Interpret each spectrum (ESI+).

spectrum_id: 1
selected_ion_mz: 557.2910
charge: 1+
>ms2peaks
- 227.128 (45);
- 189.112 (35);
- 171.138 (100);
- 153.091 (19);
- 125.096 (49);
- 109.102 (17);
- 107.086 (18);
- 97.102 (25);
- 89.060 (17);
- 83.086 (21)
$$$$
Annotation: Low-mass fragments fit 171.138 C10H19O2+, 109.102 C8H13+, 107.086 C8H11+, 97.102 C7H13+, 89.060 C4H9O2+, 83.086 C6H11+. Often a marker: 89.060 (polyethylene glycol unit); isomers are possible. Formula candidates: C35H41O6+ (92% of fragment height). Retention 4.6 min.

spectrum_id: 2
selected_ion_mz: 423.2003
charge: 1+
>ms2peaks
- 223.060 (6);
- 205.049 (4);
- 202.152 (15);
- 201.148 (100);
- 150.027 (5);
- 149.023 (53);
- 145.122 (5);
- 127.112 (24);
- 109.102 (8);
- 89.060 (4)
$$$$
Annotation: Formula candidates: C22H31O8+ (83% of fragment height). The first would be C22H30O8 as [M+H]+. Assuming C22H31O8+: main product ions: 223.060 C11H11O5+, 205.049 C11H9O4+, 201.148 C11H21O3+, 149.023 C8H5O3+, 145.122 C8H17O2+, 127.112 C8H15O+, 109.102 C8H13+, 89.060 C4H9O2+. Retention 4.6 min.

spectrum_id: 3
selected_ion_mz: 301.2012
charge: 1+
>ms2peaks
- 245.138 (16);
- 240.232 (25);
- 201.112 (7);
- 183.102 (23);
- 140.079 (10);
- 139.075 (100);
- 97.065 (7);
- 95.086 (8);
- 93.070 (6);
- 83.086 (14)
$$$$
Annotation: Tentative composition C16H29O5+. This ion alone may not settle the call. Confidence 0.84. Retention 4.6 min.
Assigned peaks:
245.138: C12H21O5+ (loss of C4H8)
201.112: C10H17O4+
183.102: C10H15O3+
139.075: C8H11O2+
97.065: C6H9O+
95.086: C7H11+
93.070: C7H9+
83.086: C6H11+

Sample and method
Source given for the study: environmental samples
Mass spectrometer: Q-Exactive
Preparation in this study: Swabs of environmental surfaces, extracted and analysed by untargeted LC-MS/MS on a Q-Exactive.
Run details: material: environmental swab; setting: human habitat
Title: MS Human Habitat Group 2
Accession: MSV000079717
